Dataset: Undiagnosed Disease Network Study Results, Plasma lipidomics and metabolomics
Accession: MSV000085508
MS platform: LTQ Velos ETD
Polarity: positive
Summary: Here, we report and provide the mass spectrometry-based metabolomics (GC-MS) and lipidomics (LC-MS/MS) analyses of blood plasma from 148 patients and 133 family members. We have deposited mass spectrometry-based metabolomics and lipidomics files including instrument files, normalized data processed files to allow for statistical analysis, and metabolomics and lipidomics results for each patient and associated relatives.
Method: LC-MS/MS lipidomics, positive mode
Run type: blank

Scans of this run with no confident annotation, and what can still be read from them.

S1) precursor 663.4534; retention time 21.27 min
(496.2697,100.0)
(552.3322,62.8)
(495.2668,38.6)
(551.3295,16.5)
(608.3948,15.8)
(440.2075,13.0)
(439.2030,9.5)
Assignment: Likely Tris(2,4-di-tert-butylphenyl)phosphate, CC(C)(C)c1ccc(OP(=O)(Oc2ccc(C(C)(C)C)cc2C(C)(C)C)Oc2ccc(C(C)(C)C)cc2C(C)(C)C)c(C(C)(C)C)c1 (C42H63O4P, [M+H]+).

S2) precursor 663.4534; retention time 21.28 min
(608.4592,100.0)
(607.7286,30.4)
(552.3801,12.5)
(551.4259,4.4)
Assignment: The ion is C42H64O4P+. A better scan would help confirm this. Much of the strong signal is not assigned to this ion.

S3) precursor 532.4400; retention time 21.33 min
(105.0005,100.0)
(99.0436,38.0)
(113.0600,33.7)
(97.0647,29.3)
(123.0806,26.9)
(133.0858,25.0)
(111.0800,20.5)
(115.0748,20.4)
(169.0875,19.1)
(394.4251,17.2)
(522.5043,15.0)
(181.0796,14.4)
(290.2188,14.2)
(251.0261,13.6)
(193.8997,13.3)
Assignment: By mass alone: 133.0858 C6H13O3+, 123.0806 C8H11O+, 113.0600 C6H9O2+, 111.0800 C7H11O+, 99.0436 C5H7O2+, 97.0647 C6H9O+. Often a marker: 133.0858 (polyethylene glycol unit); isomers are possible. Ranked ion formulas (unconfirmed): C30H62NO4S+ 0.29.

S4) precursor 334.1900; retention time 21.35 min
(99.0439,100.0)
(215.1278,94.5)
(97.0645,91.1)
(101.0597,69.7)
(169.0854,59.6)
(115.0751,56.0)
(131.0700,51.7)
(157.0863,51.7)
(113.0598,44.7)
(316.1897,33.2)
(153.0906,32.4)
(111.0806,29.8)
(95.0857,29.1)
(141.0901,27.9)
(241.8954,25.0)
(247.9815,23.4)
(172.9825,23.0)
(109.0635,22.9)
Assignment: By mass alone: 157.0863 C8H13O3+, 131.0700 C6H11O3+, 115.0751 C6H11O2+, 113.0598 C6H9O2+, 111.0806 C7H11O+, 101.0597 C5H9O2+, 99.0439 C5H7O2+, 97.0645 C6H9O+, 95.0857 C7H11+.

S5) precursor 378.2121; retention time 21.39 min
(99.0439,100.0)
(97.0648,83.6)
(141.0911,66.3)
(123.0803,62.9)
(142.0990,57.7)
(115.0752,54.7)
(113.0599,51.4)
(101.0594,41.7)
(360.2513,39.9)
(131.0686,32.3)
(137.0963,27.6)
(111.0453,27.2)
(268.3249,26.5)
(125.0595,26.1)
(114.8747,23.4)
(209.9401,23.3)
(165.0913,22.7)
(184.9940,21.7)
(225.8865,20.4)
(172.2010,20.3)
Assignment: Ion formula probably C17H32NO8+. The call may need more than this one scan.
Fragment ions: m/z 165.0913 C10H13O2+; m/z 141.0911 C8H13O2+; m/z 137.0963 C9H13O+; m/z 125.0595 C7H9O2+; m/z 123.0803 C8H11O+; m/z 115.0752 C6H11O2+; m/z 113.0599 C6H9O2+; m/z 101.0594 C5H9O2+; m/z 99.0439 C5H7O2+; m/z 97.0648 C6H9O+

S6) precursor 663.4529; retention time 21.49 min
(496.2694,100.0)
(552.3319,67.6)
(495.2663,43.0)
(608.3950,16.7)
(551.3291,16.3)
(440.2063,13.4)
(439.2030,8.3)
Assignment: Likely Tris(2,4-di-tert-butylphenyl)phosphate, CC(C)(C)c1ccc(OP(=O)(Oc2ccc(C(C)(C)C)cc2C(C)(C)C)Oc2ccc(C(C)(C)C)cc2C(C)(C)C)c(C(C)(C)C)c1 (C42H63O4P, [M+H]+).

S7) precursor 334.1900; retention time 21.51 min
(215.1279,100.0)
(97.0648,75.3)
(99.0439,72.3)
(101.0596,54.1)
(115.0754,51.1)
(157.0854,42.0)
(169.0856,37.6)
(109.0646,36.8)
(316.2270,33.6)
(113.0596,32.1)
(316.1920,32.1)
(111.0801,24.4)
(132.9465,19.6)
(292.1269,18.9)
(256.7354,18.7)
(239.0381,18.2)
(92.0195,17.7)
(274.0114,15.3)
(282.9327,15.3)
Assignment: By mass alone: 157.0854 C8H13O3+, 115.0754 C6H11O2+, 113.0596 C6H9O2+, 111.0801 C7H11O+, 109.0646 C7H9O+, 101.0596 C5H9O2+, 99.0439 C5H7O2+, 97.0648 C6H9O+.

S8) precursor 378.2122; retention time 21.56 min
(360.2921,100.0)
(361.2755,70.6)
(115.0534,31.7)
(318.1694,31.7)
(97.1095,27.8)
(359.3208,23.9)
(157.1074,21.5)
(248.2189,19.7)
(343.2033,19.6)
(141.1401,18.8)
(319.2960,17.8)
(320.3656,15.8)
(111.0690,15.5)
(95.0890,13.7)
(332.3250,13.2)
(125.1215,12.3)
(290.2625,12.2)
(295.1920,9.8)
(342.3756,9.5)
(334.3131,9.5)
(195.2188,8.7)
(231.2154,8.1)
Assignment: Ion formula probably C17H32NO8+. A better scan would help confirm this.
